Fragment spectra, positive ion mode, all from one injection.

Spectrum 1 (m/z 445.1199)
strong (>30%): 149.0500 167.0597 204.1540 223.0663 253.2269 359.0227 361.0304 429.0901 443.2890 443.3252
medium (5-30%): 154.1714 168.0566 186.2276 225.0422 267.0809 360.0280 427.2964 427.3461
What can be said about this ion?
Ion formula probably C20H26KN2O5S+. This scan alone may not settle the call. Eluted at 8.6 min.

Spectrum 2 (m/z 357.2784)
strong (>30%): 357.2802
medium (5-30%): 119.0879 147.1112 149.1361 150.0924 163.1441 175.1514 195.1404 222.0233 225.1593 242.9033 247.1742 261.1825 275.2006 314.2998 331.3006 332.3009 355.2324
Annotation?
Ion formula probably C24H37O2+. Eluted at 7.5 min.

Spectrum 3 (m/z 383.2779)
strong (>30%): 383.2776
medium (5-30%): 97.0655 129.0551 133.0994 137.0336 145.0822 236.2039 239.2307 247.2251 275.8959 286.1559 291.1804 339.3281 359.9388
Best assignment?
Ion formula probably C22H39O5+. This scan alone may not settle the call. Eluted at 7.3 min.

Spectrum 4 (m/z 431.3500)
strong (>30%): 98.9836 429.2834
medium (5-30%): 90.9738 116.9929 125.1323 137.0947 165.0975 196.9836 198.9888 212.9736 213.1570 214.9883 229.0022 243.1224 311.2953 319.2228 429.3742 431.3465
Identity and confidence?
Ion formula probably C28H47O3+. This scan alone may not settle the call. Some main peaks are unassigned, so the spectrum may be mixed. Eluted at 8.8 min.

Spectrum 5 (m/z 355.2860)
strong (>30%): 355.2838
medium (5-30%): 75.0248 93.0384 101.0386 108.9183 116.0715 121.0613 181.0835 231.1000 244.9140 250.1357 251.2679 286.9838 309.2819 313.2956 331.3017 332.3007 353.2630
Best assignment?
Ion formula probably C21H39O4+. This scan alone may not settle the call. Eluted at 6.7 min.

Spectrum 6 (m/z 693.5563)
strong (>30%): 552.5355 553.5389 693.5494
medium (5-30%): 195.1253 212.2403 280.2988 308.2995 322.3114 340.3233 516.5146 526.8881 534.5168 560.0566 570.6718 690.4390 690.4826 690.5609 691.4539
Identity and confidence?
Probably PE-Cer 35:0;O3, C37H77N2O7P, as [M+H]+. This scan alone may not settle the call. Confidence 0.77. Eluted at 6.8 min.
Peaks:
- 693.5494 = C37H78N2O7P+ (precursor)
- 552.5355 = C35H70NO3+
- 516.5146 = C35H66NO+
- 322.3114 = C21H40NO+
- 280.2988 = C19H38N+

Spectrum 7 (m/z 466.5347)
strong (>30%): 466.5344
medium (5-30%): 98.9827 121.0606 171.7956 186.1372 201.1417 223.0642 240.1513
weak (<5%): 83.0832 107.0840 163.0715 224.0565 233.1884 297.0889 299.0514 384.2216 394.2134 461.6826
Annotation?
Ion formula probably C32H68N+. Eluted at 8.5 min.

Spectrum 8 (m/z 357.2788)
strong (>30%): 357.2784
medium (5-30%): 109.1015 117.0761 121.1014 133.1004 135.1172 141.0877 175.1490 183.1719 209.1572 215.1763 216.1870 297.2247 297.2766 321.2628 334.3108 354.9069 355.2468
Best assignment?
Ion formula probably C24H37O2+. Eluted at 7.6 min.

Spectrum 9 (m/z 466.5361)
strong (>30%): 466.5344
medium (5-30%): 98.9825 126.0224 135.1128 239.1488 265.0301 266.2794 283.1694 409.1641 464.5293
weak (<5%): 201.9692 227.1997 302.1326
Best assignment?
Ion formula probably C32H68N+. This scan alone may not settle the call. Eluted at 7.8 min.

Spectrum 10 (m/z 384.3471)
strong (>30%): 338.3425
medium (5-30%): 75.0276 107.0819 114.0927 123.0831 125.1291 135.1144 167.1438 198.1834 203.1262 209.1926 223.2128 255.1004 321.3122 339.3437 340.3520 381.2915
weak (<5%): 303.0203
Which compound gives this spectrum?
Ion C23H46NO3+, likely [M+H]+ of C23H45NO3; structure open. Confidence 0.82. Eluted at 7.7 min.
Candidates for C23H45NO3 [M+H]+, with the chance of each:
- 2-amino-8-oxotricosanoic acid, CCCCCCCCCCCCCCCC(=O)CCCCCC(N)C(=O)O: 0.15
- other: 0.85
Peaks:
- 338.3425 = C22H44NO+ (CH2O2 lost)
- 167.1438 = C11H19O+

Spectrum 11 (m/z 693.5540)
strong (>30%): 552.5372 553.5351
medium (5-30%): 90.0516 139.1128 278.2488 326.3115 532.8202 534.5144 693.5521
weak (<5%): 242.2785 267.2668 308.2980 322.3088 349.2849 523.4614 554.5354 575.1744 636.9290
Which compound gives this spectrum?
Probably PE-Cer 35:0;O3, C37H77N2O7P, as [M+H]+. Confidence 0.85. Eluted at 6.7 min.
Peaks:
- 693.5521 = C37H78N2O7P+ (precursor)
- 523.4614 = C28H64N2O4P+
- 322.3088 = C21H40NO+
- 278.2488 = C18H32NO+
- 267.2668 = C18H35O+

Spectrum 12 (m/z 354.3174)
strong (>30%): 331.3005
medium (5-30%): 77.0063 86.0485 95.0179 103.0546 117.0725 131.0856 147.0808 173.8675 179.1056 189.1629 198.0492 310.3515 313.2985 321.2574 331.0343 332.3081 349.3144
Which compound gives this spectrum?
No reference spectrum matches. No confident formula. By mass alone: 131.0856 C10H11+, 103.0546 C8H7+. Eluted at 7.5 min.

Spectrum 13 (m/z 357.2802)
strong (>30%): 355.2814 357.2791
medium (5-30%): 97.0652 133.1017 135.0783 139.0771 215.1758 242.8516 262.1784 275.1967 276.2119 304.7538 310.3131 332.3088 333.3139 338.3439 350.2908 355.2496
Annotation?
Ion formula probably C24H37O2+. This scan alone may not settle the call. Some main peaks are unassigned, so the spectrum may be mixed. Eluted at 7.2 min.

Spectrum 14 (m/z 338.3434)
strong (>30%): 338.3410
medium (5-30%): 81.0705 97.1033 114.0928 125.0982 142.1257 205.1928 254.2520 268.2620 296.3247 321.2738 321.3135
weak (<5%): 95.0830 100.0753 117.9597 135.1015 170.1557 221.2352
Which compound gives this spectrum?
Ion formula probably C22H44NO+. Eluted at 8.3 min.

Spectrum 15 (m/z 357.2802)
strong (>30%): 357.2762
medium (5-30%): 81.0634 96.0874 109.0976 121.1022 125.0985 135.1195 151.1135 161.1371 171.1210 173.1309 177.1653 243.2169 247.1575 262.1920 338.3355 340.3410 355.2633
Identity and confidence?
Ion formula probably C24H37O2+. This scan alone may not settle the call. Eluted at 7.5 min.

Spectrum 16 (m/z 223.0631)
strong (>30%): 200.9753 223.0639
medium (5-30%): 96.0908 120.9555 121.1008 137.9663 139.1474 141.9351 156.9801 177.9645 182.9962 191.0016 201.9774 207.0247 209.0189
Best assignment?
Ion formula probably C9H19S3+. This scan alone may not settle the call. Some main peaks are unassigned, so the spectrum may be mixed. Eluted at 8.1 min.

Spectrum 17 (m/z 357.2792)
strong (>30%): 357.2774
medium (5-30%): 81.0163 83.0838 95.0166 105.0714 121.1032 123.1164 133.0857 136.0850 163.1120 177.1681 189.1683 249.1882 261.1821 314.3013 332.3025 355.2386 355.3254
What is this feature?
Ion formula C24H37O2+; adduct and structure open. This scan alone may not settle the call. Some main peaks are unassigned, so the spectrum may be mixed. Eluted at 7.4 min.

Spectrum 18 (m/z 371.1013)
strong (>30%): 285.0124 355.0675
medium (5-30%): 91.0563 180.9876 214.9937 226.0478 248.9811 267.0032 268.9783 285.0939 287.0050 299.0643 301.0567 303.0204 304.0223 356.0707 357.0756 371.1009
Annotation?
Likely siloxane background ion. Confidence 0.95. Eluted at 8.1 min.

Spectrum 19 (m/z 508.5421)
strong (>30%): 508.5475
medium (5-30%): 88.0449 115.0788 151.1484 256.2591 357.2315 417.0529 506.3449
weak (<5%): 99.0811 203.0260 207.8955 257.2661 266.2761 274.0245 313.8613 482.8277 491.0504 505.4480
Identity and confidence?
Ion formula probably C34H70NO+. This scan alone may not settle the call. Eluted at 8.7 min.

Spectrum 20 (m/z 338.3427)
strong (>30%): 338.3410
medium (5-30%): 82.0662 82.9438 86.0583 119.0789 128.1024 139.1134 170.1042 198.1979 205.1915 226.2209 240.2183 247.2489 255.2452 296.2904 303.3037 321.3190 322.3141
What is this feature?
Ion formula probably C22H44NO+. This scan alone may not settle the call. Eluted at 7.7 min.

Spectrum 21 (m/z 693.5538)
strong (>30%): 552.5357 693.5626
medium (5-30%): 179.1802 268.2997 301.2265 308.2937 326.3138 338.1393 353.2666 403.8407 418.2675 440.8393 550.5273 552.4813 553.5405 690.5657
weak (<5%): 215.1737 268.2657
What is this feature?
A weak lead: PE-Cer 35:0;O3, C37H77N2O7P, [M+H]+. Confidence 0.58. Eluted at 6.6 min.
Peaks:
- 552.5357 = C35H70NO3+
- 353.2666 = C21H37O4+
- 308.2937 = C20H38NO+
- 268.2997 = C18H38N+
- 215.1737 = C11H23N2O2+
- 179.1802 = C13H23+

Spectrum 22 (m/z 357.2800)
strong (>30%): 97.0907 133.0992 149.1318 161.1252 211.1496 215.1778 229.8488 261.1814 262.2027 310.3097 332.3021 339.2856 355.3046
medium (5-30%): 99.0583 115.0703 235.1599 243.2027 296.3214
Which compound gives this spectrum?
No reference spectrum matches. No confident formula. By mass alone: 149.1318 C11H17+. Eluted at 7.3 min.

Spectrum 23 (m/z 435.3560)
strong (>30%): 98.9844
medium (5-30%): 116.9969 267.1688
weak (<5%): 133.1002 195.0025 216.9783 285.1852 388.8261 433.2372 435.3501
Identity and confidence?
[M+Na]+ of C24H48N2O3; a weak lead is 2-amino-6-(octadecanoylamino)hexanoic acid, CCCCCCCCCCCCCCCCCC(=O)NCCCCC(N)C(=O)O or something close to it. This scan alone may not settle the call. Confidence 0.52. Eluted at 7.5 min.
Candidates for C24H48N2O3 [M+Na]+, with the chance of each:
- 2-amino-6-(octadecanoylamino)hexanoic acid, CCCCCCCCCCCCCCCCCC(=O)NCCCCC(N)C(=O)O: 0.52
- other: 0.48
Peaks:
- 435.3501 = C24H48N2NaO3+ (precursor)
- 267.1688 = C12H24N2NaO3+

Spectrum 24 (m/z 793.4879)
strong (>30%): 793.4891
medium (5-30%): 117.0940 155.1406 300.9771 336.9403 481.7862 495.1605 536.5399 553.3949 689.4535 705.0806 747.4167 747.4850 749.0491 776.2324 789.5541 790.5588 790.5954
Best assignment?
Ion formula probably C38H74NaO15+. Another ion of the same compound would help confirm this. Eluted at 6.7 min.

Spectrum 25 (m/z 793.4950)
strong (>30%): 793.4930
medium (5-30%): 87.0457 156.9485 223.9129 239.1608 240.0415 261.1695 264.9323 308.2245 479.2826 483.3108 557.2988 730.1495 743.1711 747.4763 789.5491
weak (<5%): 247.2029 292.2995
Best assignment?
Ion formula probably C38H74NaO15+. Another ion of the same compound would help confirm this. Eluted at 6.7 min.

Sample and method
Mass spectrometer: maXis
Study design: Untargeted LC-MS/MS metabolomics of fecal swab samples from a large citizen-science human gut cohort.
Run type: blank
Project: AmericanGut3K dataset
